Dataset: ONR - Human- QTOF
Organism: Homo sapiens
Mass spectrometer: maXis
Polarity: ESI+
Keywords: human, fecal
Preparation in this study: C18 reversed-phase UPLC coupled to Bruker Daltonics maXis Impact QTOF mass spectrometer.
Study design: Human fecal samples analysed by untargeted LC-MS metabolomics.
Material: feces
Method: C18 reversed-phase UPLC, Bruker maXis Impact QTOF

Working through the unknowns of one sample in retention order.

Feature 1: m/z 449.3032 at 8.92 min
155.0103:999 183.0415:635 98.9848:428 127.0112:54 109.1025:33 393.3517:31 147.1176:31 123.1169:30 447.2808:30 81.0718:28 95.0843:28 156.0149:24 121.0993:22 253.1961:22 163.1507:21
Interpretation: Tentative formulas, best first: C28H42NaO3+, score 0.09. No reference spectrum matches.

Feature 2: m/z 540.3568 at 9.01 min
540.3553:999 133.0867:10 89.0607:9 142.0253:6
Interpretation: Main product ions: 133.0867 C6H13O3+, 89.0607 C4H9O2+. [M+NH4]+ of C26H50O8S; a weak lead is CCCCCCCCC=CCCCCCCCCOCCOCCOCCOC(=O)CS(=O)(=O)O or something close to it.
Possible structures for C26H50O8S [M+NH4]+ (probability): CCCCCCCCC=CCCCCCCCCOCCOCCOCCOC(=O)CS(=O)(=O)O: 66% | not listed: 34%

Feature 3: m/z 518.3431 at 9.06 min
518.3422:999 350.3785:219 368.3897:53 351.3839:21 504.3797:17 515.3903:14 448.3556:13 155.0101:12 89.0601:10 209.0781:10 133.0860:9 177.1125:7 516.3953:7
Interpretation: Tentative formulas, best first: C27H53NO4PS+, score 0.09. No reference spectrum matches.

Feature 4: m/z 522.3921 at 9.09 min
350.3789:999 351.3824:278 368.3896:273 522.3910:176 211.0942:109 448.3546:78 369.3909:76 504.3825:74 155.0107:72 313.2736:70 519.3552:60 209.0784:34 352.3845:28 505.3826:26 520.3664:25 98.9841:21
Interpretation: A weak lead: LPE O-22:1, C27H56NO6P, [M+H]+.

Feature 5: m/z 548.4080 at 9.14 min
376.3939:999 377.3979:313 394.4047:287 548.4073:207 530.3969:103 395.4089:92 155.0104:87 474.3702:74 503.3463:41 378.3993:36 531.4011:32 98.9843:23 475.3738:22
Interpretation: Precursor loses H2O to 530.3969. Fragments: 530.3969 C29H57NO5P+, 474.3702 C26H53NO4P+, 394.4047 C26H52NO+, 376.3939 C26H50N+, 155.0104 C3H8O5P+. Probably LPE O-24:2, C29H58NO6P, as [M+H]+.

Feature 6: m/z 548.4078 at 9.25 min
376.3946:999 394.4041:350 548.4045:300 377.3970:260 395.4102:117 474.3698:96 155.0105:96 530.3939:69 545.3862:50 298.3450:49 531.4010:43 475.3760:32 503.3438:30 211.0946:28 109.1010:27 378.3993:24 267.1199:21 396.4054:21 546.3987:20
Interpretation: Probably LPE O-24:2, C29H58NO6P, as [M+H]+.

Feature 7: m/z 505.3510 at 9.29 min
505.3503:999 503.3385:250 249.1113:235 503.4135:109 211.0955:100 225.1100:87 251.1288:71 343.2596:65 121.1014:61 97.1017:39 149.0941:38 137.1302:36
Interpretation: Best ion formula, uncertain: C28H50NaO6+. A better scan would help confirm this.

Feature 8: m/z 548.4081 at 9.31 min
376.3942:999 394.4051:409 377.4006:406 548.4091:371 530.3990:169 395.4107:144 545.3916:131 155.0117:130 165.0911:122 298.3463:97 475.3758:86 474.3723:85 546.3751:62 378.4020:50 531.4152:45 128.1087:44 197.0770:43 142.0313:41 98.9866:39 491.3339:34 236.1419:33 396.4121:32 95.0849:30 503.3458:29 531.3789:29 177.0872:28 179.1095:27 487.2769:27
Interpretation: Precursor loses H2O to 530.3990. Probably LPE O-24:2, C29H58NO6P, as [M+H]+.
